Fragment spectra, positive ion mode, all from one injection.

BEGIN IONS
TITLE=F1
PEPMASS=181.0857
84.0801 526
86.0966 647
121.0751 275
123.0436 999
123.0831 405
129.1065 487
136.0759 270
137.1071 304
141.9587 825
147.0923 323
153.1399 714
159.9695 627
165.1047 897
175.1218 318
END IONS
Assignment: Unassigned. Eluted at 101 s.

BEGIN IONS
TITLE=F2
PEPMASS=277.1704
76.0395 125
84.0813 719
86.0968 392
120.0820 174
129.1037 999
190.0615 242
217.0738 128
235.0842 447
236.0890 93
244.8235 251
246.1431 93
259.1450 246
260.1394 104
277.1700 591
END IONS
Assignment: Low-mass fragments fit 120.0820 C8H10N+, 86.0968 C5H12N+, 84.0813 C5H10N+, 76.0395 C2H6NO2+. Eluted at 101 s.

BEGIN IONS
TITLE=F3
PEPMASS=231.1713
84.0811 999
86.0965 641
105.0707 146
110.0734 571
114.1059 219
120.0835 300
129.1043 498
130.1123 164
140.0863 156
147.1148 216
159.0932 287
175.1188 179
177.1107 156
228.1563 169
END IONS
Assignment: Best ion formula, uncertain: C11H23N2O3+. Much of the strong signal is not assigned to this ion. Eluted at 101 s.

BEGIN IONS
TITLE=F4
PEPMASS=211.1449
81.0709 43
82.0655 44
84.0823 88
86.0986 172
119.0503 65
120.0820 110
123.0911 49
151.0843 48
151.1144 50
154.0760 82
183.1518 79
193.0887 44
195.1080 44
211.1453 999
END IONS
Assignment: Best ion formula, uncertain: C11H19N2O2+. Eluted at 101 s.

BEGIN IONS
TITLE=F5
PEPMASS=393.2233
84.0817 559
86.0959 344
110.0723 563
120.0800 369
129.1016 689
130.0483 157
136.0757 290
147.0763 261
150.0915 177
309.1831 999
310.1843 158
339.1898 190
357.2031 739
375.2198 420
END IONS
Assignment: Best ion formula, uncertain: C17H33N2O8+. This scan alone may not settle the call. Estimated probability 0.81. Eluted at 102 s.
Assigned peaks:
357.2031 C17H29N2O6+ (loss of 2 H2O)
309.1831 C16H25N2O4+ (loss of CH8O4)
150.0915 C9H12NO+
147.0763 C5H11N2O3+
136.0757 C8H10NO+
129.1016 C6H13N2O+
120.0800 C8H10N+
86.0959 C5H12N+
84.0817 C5H10N+

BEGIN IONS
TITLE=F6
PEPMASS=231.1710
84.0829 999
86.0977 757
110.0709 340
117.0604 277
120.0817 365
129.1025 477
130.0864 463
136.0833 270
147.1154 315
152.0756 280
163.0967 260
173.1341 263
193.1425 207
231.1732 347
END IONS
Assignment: Best ion formula, uncertain: C11H23N2O3+. Much of the strong signal is not assigned to this ion. Eluted at 102 s.

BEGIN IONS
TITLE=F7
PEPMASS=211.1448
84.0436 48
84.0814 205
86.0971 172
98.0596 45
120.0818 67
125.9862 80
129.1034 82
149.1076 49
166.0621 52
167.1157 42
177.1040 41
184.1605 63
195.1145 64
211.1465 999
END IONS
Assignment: Mass differences fit C3H9NO2 to 120.0818. Low-mass fragments fit 149.1076 C9H13N2+, 129.1034 C6H13N2O+, 120.0818 C8H10N+, 86.0971 C5H12N+, 84.0814 C5H10N+. Ranked ion formulas (unconfirmed): C11H19N2O2+, score 0.26. Eluted at 102 s.

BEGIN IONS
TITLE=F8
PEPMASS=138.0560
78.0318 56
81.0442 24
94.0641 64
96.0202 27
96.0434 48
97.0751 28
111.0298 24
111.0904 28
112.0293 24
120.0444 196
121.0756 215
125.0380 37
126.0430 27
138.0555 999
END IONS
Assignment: The ion is C7H8NO2+. This scan alone may not settle the call. Eluted at 103 s.

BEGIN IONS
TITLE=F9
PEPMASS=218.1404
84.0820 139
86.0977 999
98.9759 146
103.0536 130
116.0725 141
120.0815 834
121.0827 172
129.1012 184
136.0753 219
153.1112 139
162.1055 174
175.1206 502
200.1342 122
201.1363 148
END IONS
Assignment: Best ion formula, uncertain: C10H20NO4+. This scan alone may not settle the call. Eluted at 103 s.

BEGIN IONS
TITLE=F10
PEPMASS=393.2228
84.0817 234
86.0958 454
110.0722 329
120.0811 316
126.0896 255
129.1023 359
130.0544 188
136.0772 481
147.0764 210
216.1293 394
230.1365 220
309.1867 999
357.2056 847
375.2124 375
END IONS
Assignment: Best ion formula, uncertain: C17H33N2O8+. This scan alone may not settle the call. Eluted at 103 s.

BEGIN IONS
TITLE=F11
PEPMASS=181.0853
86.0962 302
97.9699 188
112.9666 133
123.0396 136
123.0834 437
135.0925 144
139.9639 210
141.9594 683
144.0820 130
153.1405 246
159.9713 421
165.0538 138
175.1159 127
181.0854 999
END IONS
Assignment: Unknown. Eluted at 104 s.

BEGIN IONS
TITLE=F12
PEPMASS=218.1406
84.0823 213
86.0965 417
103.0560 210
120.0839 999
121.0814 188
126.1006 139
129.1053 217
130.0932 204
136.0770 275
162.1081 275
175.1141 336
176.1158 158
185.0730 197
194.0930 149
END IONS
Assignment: The ion is C10H20NO4+. This scan alone may not settle the call. Much of the strong signal is not assigned to this ion. Eluted at 104 s.

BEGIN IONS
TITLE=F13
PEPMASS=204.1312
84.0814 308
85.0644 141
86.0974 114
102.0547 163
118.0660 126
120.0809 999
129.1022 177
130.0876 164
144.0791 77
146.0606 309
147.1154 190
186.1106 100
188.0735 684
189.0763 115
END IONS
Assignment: No annotation. Eluted at 105 s.

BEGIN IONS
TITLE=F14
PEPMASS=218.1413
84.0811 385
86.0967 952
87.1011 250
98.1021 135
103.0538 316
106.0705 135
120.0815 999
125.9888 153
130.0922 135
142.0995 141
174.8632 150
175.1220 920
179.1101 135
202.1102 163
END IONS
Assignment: Low-mass fragments fit 86.0967 C5H12N+, 84.0811 C5H10N+. Eluted at 105 s.

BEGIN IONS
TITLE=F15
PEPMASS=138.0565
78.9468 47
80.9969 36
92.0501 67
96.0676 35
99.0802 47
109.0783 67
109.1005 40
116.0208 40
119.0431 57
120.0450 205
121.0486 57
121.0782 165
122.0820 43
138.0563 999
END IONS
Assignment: Mass differences fit H2O to 120.0450, CH2O2 to 92.0501. Low-mass fragments fit 92.0501 C6H6N+. Eluted at 105 s.

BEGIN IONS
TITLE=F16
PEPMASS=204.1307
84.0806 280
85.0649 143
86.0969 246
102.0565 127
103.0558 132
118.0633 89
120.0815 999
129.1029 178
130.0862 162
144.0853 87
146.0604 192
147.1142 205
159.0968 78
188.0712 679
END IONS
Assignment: Low-mass fragments fit 129.1029 C6H13N2O+. Eluted at 106 s.

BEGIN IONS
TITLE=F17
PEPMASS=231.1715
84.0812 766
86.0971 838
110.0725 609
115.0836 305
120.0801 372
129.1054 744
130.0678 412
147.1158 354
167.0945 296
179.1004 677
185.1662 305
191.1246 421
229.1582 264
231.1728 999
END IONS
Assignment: Mass differences fit CH2O2 to 185.1662. Low-mass fragments fit 86.0971 C5H12N+, 84.0812 C5H10N+. Eluted at 106 s.

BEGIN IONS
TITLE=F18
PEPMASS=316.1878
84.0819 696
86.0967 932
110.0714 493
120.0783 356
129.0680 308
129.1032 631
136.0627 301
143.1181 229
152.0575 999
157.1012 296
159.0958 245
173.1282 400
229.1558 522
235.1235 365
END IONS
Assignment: Low-mass fragments fit 129.1032 C6H13N2O+, 86.0967 C5H12N+, 84.0819 C5H10N+. Eluted at 106 s.

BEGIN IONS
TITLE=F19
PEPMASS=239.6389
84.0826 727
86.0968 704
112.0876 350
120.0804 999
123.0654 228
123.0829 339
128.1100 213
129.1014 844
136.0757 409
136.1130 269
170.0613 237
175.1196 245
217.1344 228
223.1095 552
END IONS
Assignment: Not annotated. Eluted at 107 s.

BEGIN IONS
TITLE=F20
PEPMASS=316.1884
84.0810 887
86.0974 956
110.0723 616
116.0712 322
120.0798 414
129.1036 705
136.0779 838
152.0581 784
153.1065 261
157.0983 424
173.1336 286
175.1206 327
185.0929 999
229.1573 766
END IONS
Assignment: Low-mass fragments fit 173.1336 C13H17+, 116.0712 C5H10NO2+, 86.0974 C5H12N+, 84.0810 C5H10N+. Eluted at 108 s.

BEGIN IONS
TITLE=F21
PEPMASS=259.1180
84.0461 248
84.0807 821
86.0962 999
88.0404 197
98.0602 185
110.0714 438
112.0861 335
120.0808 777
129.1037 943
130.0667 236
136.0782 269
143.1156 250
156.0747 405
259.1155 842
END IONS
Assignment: Low-mass fragments fit 120.0808 C8H10N+, 88.0404 C3H6NO2+, 86.0962 C5H12N+, 84.0807 C5H10N+. Eluted at 109 s.

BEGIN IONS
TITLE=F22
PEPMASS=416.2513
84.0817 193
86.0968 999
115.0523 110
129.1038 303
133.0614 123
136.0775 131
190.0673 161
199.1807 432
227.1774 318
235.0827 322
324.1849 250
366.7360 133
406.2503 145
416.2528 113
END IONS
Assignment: Low-mass fragments fit 86.0968 C5H12N+, 84.0817 C5H10N+. Eluted at 109 s.

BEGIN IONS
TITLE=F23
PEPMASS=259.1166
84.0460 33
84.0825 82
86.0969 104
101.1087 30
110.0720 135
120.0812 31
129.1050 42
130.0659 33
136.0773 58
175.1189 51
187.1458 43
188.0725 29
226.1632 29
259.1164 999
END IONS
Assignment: Low-mass fragments fit 130.0659 C9H8N+, 120.0812 C8H10N+, 86.0969 C5H12N+. Eluted at 110 s.

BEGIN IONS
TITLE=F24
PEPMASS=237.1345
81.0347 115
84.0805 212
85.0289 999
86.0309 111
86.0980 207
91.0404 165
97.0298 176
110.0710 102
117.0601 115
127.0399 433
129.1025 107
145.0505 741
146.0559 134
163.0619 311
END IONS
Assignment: Low-mass fragments fit 110.0710 C5H8N3+, 84.0805 C5H10N+. Eluted at 110 s.

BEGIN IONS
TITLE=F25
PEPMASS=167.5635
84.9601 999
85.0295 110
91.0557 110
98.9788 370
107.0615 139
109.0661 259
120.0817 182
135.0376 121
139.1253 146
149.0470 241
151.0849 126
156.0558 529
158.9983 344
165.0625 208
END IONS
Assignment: Not annotated. Eluted at 111 s.

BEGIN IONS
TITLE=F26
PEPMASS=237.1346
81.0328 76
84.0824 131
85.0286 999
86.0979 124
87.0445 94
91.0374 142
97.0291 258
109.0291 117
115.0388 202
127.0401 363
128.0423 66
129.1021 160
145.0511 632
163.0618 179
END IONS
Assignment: Low-mass fragments fit 87.0445 C4H7O2+. Eluted at 111 s.

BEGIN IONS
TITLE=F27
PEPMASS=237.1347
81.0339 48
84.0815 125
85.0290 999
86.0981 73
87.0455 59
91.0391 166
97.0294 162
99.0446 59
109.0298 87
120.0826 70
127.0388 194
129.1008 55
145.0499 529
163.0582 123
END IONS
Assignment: Low-mass fragments fit 91.0391 C3H7O3+, 84.0815 C5H10N+. Eluted at 112 s.

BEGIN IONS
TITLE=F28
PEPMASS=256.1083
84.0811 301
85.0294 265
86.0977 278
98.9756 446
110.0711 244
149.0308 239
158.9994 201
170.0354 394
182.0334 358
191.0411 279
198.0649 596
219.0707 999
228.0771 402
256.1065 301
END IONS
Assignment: Best ion formula, uncertain: C14H14N3O2+. May be an in-source fragment. Eluted at 112 s.

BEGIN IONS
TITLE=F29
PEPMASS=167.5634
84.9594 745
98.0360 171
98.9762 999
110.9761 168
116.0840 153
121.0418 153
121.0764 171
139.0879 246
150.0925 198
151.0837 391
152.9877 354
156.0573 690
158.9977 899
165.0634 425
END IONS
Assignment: Unknown. Eluted at 112 s.

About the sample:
Organism or sample type: Eggerthella lenta
Instrument: maXis
Preparation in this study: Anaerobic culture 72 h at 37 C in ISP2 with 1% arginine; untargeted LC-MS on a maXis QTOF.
Setting: anaerobic, 37 C
Medium: ISP2 with 1% arginine
Time: 72 h
Method: maXis
Strain: A2
Dataset: UCSF E lenta cultures of 30 isolates
Keywords: culture
